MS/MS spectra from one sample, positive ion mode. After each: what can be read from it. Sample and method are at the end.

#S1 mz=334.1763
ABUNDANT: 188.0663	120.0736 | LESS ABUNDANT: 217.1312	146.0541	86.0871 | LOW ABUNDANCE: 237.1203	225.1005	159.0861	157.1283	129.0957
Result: The ion is C17H24N3O4+. This scan alone may not settle the call. Much of the strong signal is not assigned to this ion. Eluted at 3.6 min.

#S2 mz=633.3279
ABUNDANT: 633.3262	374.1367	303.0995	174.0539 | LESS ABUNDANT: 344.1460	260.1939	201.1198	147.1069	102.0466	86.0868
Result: C27H49N6O9S+; most likely C27H48N6O9S as [M+H]+. No structure assigned. (p = 0.75). Eluted at 3.8 min.
Peak formulas, by exact mass: 633.3262 C27H49N6O9S+ precursor | 374.1367 C15H24N3O6S+ | 174.0539 C10H8NO2+ | 102.0466 C8H6+•

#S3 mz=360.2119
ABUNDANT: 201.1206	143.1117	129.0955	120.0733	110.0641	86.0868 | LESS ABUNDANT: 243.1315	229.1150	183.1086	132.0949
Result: The ion is C16H30N3O6+. This scan alone may not settle the call. Much of the strong signal is not assigned to this ion. Eluted at 3.6 min.

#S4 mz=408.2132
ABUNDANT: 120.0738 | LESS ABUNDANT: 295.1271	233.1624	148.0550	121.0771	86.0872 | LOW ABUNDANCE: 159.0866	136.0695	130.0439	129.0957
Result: The ion is C20H30N3O6+. This scan alone may not settle the call. Much of the strong signal is not assigned to this ion. Eluted at 3.6 min.

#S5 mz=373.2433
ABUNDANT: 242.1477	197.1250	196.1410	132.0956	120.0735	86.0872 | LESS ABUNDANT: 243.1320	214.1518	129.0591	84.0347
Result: Best ion formula, uncertain: C17H33N4O5+. This scan alone may not settle the call. Much of the strong signal is not assigned to this ion. Eluted at 3.8 min.

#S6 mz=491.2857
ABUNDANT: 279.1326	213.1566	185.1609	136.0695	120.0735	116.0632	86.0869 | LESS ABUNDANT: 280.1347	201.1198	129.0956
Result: Best ion formula, uncertain: C25H39N4O6+. This scan alone may not settle the call. Much of the strong signal is not assigned to this ion. Eluted at 3.8 min.

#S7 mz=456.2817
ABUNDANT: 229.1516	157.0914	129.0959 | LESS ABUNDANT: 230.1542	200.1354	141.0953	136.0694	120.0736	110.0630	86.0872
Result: Best ion formula, uncertain: C21H38N5O6+. The call may need more than this one scan. Much of the strong signal is not assigned to this ion. Eluted at 3.8 min.

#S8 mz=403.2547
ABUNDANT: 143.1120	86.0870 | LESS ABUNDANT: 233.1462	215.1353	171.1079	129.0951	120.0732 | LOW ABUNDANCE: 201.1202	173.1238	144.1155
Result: The ion is C18H35N4O6+. This scan alone may not settle the call. Much of the strong signal is not assigned to this ion. Eluted at 3.7 min.

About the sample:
Source: Kyphosus vaigiensis
MS platform: maXis
Preparation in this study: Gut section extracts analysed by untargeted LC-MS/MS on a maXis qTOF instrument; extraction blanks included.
Setting: farmed
Treatment: Gracilaria diet
Material: stomach
Title: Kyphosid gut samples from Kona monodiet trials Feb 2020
